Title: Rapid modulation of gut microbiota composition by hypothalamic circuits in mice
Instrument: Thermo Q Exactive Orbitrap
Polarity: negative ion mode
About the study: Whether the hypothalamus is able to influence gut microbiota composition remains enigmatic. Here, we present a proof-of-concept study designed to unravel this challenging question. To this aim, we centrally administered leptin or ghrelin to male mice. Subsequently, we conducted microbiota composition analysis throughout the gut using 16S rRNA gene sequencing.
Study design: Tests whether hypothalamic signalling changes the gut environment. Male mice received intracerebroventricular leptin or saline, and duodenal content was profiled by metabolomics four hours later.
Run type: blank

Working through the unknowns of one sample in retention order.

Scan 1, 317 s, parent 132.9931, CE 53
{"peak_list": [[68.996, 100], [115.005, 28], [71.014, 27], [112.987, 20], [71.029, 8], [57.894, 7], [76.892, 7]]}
No formula scored well. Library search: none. The spectrum may be mixed.

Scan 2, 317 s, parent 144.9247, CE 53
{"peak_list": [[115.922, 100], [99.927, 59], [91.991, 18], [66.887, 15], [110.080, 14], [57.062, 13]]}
Likely inorganic or metal-containing ion. This scan alone may not settle the call.

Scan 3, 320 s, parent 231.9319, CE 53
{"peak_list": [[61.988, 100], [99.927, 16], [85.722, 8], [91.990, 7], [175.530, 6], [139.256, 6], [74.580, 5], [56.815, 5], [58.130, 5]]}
Likely inorganic or metal-containing ion. This scan alone may not settle the call.

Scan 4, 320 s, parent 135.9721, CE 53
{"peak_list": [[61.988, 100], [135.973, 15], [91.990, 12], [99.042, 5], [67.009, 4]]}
Likely inorganic or metal-containing ion. This scan alone may not settle the call. The spectrum may be mixed.

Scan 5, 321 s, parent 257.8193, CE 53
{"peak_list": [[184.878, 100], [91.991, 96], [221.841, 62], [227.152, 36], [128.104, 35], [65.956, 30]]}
Likely inorganic or metal-containing ion. This scan alone may not settle the call.

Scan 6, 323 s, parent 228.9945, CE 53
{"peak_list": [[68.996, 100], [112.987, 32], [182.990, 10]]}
Ion formula C4H3F6O4-; adduct and structure open.
Peaks:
  182.990 C3HF6O2- (loss of CH2O2)
  68.996 CF3-

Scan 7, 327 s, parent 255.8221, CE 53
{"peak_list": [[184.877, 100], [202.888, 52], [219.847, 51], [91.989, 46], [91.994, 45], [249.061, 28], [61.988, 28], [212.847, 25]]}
Likely inorganic or metal-containing ion.

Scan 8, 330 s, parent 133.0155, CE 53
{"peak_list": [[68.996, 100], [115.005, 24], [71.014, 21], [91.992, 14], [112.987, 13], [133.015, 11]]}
Ion formula probably C5HN4O-. This scan alone may not settle the call. The spectrum may be mixed.

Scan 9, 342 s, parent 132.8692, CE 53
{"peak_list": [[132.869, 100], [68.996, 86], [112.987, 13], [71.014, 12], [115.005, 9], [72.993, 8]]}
No formula scored well. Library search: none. The spectrum may be mixed.

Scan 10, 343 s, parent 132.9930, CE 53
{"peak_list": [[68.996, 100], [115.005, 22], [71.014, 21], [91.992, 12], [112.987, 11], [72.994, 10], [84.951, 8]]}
Ion formula probably C7HO3-. This scan alone may not settle the call. Much of the strong signal is not assigned to this ion. The spectrum may be mixed.

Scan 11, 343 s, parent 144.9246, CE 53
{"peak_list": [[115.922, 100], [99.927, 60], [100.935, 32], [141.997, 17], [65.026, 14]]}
Likely inorganic or metal-containing ion.

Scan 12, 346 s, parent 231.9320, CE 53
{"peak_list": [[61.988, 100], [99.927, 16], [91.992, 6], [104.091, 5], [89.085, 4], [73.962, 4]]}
Likely inorganic or metal-containing ion. This scan alone may not settle the call.

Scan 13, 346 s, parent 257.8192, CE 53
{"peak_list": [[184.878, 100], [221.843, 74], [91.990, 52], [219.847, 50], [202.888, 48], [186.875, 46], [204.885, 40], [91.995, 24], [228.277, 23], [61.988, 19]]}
Likely inorganic or metal-containing ion.

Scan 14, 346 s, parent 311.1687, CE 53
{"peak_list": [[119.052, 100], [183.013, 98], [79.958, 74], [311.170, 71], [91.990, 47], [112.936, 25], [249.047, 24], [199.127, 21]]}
C17H27O3S-; most likely C17H28O3S as [M-H]-. No structure assigned. This scan alone may not settle the call.
Peaks:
  311.170 C17H27O3S- (precursor)
  183.013 C8H7O3S-
Structure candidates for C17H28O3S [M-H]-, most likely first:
  C11-LAS, CCCCCCC(CCCC)c1ccc(S(=O)(=O)O)cc1: 0.10
  4-undecan-3-ylbenzenesulfonic acid, CCCCCCCCC(CC)c1ccc(S(=O)(=O)O)cc1: 0.06
  4-undecan-6-ylbenzenesulfonic acid, CCCCCC(CCCCC)c1ccc(S(=O)(=O)O)cc1: 0.05
  4-undecan-4-ylbenzenesulfonic acid, CCCCCCCC(CCC)c1ccc(S(=O)(=O)O)cc1 (in silico): 0.04
  other: 0.75

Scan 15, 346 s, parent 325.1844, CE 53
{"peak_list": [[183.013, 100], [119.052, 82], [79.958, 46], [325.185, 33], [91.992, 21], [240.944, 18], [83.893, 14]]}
Ion formula probably C18H29O3S-. This spectrum alone may not be enough to confirm it.
